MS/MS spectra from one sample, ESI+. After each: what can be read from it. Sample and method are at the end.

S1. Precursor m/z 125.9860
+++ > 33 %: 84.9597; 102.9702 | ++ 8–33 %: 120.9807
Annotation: Reads as calcium adduct ion (CaC3H4NO2+). Observed at 3.2 min.

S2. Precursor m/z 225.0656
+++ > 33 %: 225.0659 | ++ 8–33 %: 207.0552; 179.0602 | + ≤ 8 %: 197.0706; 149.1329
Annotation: Likely phenazine-1-carboxylic acid, O=C(O)c1cccc2nc3ccccc3nc12 (C13H8N2O2, [M+H]+). Class: Diazanaphthalenes. Observed at 3.4 min.
Peaks: 179.0602 C12H7N2+ | 197.0706 C12H9N2O+ | 207.0552 C13H7N2O+ | 225.0659 C13H9N2O2+ precursor
Possible structures for C13H8N2O2 [M+H]+ (probability): phenazine-1-carboxylic acid, O=C(O)c1cccc2nc3ccccc3nc12 0.90 | not listed 0.10

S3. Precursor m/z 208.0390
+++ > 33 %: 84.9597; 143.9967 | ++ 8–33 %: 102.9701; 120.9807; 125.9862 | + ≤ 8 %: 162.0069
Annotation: Reads as calcium adduct ion (CaC7H10N3O2+). Observed at 3.5 min.

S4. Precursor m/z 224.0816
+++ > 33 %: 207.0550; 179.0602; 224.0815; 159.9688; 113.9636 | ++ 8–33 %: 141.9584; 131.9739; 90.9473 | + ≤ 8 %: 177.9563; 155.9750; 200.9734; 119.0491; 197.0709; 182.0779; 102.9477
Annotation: Tentatively phenazine-1-carboxamide, NC(=O)c1cccc2nc3ccccc3nc12 (C13H9N3O, [M+H]+). Class: Diazanaphthalenes. Observed at 3.0 min.
Peaks: 119.0491 C8H7O+ | 179.0602 C12H7N2+ | 197.0709 C12H9N2O+ | 207.0550 C13H7N2O+ | 224.0815 C13H10N3O+ precursor
Possible structures for C13H9N3O [M+H]+ (probability): phenazine-1-carboxamide, NC(=O)c1cccc2nc3ccccc3nc12 0.65 | not listed 0.35

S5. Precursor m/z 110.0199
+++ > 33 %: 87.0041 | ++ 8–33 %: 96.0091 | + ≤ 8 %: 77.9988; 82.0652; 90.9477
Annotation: Reads as magnesium adduct ion (MgC2H4N3O+). Observed at 3.1 min.

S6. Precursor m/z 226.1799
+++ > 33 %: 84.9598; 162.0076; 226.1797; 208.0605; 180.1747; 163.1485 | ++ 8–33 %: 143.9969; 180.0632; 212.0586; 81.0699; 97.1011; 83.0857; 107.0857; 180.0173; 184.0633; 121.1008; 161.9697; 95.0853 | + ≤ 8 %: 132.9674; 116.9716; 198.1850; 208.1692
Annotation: The ion is C13H24NO2+. A better scan would help confirm this. Observed at 3.4 min.

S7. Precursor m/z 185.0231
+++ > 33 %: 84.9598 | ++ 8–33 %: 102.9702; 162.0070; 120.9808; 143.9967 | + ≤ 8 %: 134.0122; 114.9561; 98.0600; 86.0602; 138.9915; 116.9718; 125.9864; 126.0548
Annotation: Reads as calcium adduct ion (CaC5H9N2O3+). Observed at 3.4 min.

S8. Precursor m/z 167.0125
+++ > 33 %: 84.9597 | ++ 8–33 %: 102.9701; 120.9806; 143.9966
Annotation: Reads as inorganic or metal-containing ion. Observed at 3.9 min.

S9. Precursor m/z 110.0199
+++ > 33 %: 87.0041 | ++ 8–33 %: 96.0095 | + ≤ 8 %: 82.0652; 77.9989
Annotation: Reads as magnesium adduct ion (MgC2H4N3O+). Observed at 3.6 min.

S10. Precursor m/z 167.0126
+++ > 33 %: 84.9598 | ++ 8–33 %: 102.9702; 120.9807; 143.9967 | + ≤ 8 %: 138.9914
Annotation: Reads as inorganic or metal-containing ion. Observed at 3.1 min.

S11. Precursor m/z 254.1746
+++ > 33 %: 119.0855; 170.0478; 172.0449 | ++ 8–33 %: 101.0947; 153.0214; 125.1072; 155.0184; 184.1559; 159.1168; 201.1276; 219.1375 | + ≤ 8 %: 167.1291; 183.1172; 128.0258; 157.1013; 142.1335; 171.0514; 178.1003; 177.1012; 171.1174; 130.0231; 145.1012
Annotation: Likely formula C14H20O3 ([M+NH4]+, ion C14H24NO3+). Observed at 3.0 min.

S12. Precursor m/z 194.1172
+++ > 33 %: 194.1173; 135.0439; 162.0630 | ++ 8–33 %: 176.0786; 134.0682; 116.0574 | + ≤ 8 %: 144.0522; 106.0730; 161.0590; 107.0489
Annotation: The ion is C11H16NO2+. Observed at 2.9 min.

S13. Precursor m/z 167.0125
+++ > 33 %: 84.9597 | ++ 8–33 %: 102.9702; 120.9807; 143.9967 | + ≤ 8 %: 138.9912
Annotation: Reads as inorganic or metal-containing ion. Observed at 3.5 min.

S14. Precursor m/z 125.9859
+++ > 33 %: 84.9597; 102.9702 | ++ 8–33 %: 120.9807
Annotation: Reads as calcium adduct ion (CaC3H4NO2+). Observed at 3.9 min.

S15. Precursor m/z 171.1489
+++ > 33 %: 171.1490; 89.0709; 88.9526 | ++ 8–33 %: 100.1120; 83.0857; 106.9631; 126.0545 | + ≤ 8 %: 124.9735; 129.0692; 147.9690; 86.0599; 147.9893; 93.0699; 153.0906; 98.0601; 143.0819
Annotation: Likely formula C9H18N2O ([M+H]+, ion C9H19N2O+). Observed at 3.2 min.

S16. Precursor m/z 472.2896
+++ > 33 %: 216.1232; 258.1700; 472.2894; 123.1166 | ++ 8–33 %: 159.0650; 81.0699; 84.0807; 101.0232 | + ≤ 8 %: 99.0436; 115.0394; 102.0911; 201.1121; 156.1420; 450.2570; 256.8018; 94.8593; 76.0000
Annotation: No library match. Tentative formulas, best first: C24H42NO8+ (score 0.63, explains 83%). Under C24H42NO8+: fragments: 258.1700 C13H24NO4+, 216.1232 C10H18NO4+, 201.1121 C10H17O4+, 159.0650 C7H11O4+, 123.1166 C9H15+, 115.0394 C5H7O3+, 101.0232 C4H5O3+, 99.0436 C5H7O2+, 81.0699 C6H9+. Observed at 3.4 min.

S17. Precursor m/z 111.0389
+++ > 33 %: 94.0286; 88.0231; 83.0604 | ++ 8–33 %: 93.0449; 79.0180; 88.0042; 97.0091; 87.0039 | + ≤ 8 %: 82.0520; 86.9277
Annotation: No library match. No formula scored well. Observed at 3.2 min.

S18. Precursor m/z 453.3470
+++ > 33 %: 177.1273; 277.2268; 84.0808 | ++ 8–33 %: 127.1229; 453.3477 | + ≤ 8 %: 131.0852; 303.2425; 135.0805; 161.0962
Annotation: Ion formula probably C29H45N2O2+. Observed at 3.7 min.
Peaks: 84.0808 C5H10N+ | 127.1229 C7H15N2+ | 131.0852 C10H11+ | 135.0805 C9H11O+ | 161.0962 C11H13O+ | 177.1273 C12H17O+ | 277.2268 C17H29N2O+ | 303.2425 C19H31N2O+ | 453.3477 C29H45N2O2+ precursor
Possible structures for C29H44N2O2 [M+H]+ (probability): Cc1cc(CN2CCCN(Cc3cc(C)cc(C(C)(C)C)c3O)CC2)c(O)c(C(C)(C)C)c1 0.16 | Cc1cc(C(C)(C)C)cc(CN2CCCN(Cc3cc(C(C)(C)C)cc(C)c3O)CC2)c1O 0.10 | Cc1cc(C(C)C)c(O)c(C)c1CN1CCN(Cc2c(C)cc(C(C)C)c(O)c2C)C(C)C1 0.04 | not listed 0.70

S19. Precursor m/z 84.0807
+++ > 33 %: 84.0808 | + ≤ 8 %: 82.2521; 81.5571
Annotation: Ion formula probably C5H10N+. May be an in-source fragment. Observed at 3.0 min.

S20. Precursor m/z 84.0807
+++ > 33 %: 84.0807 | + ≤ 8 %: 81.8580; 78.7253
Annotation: Ion formula probably C5H10N+. May be an in-source fragment. Observed at 4.1 min.

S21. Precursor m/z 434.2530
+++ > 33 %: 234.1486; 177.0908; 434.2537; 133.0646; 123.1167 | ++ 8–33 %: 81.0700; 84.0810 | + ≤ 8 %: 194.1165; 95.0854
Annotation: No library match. Tentative formulas, best first: C24H36NO6+ (score 0.67, explains 92%). Under C24H36NO6+: peaks explained: 234.1486 C14H20NO2+, 194.1165 C11H16NO2+, 177.0908 C11H13O2+, 133.0646 C9H9O+, 123.1167 C9H15+, 81.0700 C6H9+. Observed at 3.2 min.

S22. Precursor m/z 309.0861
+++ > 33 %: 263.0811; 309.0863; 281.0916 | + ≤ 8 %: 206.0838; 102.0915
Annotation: Likely Flazin, O=C(O)c1cc2c([nH]c3ccccc32)c(-c2ccc(CO)o2)n1 (C17H12N2O4, [M+H]+). Observed at 3.0 min.
Peaks: 263.0811 C16H11N2O2+ | 281.0916 C16H13N2O3+ | 309.0863 C17H13N2O4+ precursor
Possible structures for C17H12N2O4 [M+H]+ (probability): Flazin, O=C(O)c1cc2c([nH]c3ccccc32)c(-c2ccc(CO)o2)n1 0.76 | not listed 0.24

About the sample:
Organism: Homo sapiens
Mass spectrometer: Q Exactive
Preparation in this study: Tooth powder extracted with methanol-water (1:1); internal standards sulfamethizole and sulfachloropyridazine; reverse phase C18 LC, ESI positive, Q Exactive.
Sample: material: tooth powder; extract: methanol-water (1:1); method: C18 reverse phase, ESI positive, Q Exactive; clinical group: no disease reported
Project: phase2 1000 teeth
